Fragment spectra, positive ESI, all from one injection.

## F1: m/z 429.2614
peak(81.0701, 16) [C6H9+]
peak(107.0856, 26) [C8H11+]
peak(125.0962, 84) [C8H13O+]
peak(173.1326, 25) [C13H17+]
peak(201.1638, 16) [C15H21+]
peak(213.1639, 16) [C16H21+]
peak(269.2266, 42) [C20H29+ loss of C4H9NaO5]
peak(287.2369, 20) [C20H31O+ loss of C4H7NaO4]
peak(309.2191, 100) [C20H30NaO+ loss of C4H8O4]
peak(369.2405, 25) [C22H34NaO3+ loss of C2H4O2]
Tentative composition C24H38NaO5+. RT = 12.9 min

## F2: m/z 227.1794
peak(55.0547, 4) [C4H7+ loss of C13H16]
peak(71.0859, 4) [C5H11+ loss of C12H12]
peak(83.0857, 6) [C6H11+ loss of C11H12]
peak(90.9767, 86)
peak(143.0853, 13) [C11H11+ loss of C6H12]
peak(145.1013, 6) [C11H13+ loss of C6H10]
peak(157.1014, 54) [C12H13+ loss of C5H10]
peak(171.1169, 44) [C13H15+ loss of C4H8]
peak(185.1327, 42) [C14H17+ loss of C3H6]
peak(227.1796, 100) [precursor]
Ion formula C17H23+; adduct and structure open. RT = 13.0 min

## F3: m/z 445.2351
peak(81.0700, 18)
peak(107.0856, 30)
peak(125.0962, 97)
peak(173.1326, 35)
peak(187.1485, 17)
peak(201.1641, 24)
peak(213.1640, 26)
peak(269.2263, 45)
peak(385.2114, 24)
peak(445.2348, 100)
Tentative formulas, best first: C22H38O7P+ (88% of fragment height); C27H34NaO4+ (88% of fragment height). Top candidate: [M+H]+ of C22H37O7P. Under C22H38O7P+: assigned ions: 269.2263 C20H29+, 213.1640 C16H21+, 201.1641 C15H21+, 187.1485 C14H19+, 173.1326 C13H17+, 125.0962 C8H13O+, 107.0856 C8H11+, 81.0700 C6H9+. RT = 13.0 min

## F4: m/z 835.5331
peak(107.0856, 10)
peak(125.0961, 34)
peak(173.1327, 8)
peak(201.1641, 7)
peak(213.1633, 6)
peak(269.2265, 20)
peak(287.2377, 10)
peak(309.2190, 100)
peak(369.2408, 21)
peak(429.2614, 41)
Small ions: 173.1327 C13H17+, 125.0961 C8H13O+, 107.0856 C8H11+. RT = 13.0 min

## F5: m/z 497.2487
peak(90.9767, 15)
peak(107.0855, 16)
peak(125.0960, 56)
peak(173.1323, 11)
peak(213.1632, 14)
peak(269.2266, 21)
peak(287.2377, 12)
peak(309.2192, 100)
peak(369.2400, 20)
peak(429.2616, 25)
Small ions: 173.1323 C13H17+, 125.0960 C8H13O+, 107.0855 C8H11+. RT = 13.0 min

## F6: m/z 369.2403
peak(81.0701, 6) [C6H9+]
peak(92.9709, 4)
peak(107.0857, 11) [C8H11+]
peak(125.0962, 33) [C8H13O+]
peak(169.0650, 3) [C12H9O+]
peak(201.1644, 7) [C15H21+ loss of C7H13NaO3]
peak(269.2246, 8)
peak(287.2363, 6) [C20H31O+ loss of C2H3NaO2]
peak(309.2195, 27) [C20H30NaO+ loss of C2H4O2]
peak(369.2404, 100) [precursor]
Tentative composition C22H34NaO3+. RT = 13.0 min

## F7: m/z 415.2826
peak(87.9114, 4)
peak(119.0856, 34) [C9H11+]
peak(192.1853, 4)
peak(205.1208, 7) [C11H18NaO2+]
peak(206.1831, 4)
peak(276.2873, 4)
peak(303.1602, 8)
peak(303.1934, 100) [C17H28NaO3+ loss of C7H12O]
peak(402.7701, 4)
peak(415.2825, 96) [precursor]
Tentative composition C24H40NaO4+. RT = 14.5 min

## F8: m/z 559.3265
peak(95.0852, 12) [C7H11+]
peak(203.0707, 12) [C12H11O3+]
peak(209.0965, 11) [C15H13O+]
peak(249.1274, 11) [C18H17O+]
peak(251.1445, 14)
peak(253.1222, 100) [C17H17O2+]
peak(267.1383, 50) [C18H19O2+]
peak(279.1375, 24) [C19H19O2+]
peak(297.1492, 16) [C19H21O3+]
peak(307.1320, 13) [C20H19O3+]
Tentative composition C32H47O8+. RT = 16.8 min

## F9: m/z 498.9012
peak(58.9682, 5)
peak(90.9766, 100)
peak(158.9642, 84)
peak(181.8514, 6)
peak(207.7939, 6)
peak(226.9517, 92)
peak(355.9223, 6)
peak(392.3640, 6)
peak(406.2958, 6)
Likely salt cluster ion: C7H3O10F6Na6+. RT = 18.7 min

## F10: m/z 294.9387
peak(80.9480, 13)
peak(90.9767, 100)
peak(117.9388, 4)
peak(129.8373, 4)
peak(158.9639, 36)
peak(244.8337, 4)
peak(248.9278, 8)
Reads as inorganic or metal-containing ion. RT = 19.3 min

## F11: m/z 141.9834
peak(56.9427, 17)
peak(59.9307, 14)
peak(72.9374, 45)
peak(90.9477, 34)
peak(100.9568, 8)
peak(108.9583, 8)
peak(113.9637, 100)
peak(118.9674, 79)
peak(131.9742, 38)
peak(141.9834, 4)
Reads as inorganic or metal-containing ion. RT = 19.4 min

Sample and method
MS platform: Q Exactive
Preparation in this study: Natural product library plates analysed by LC-MS/MS, Q Exactive, positive ionisation mode.
Method: Q Exactive, positive mode
Material: natural product library plate
Project: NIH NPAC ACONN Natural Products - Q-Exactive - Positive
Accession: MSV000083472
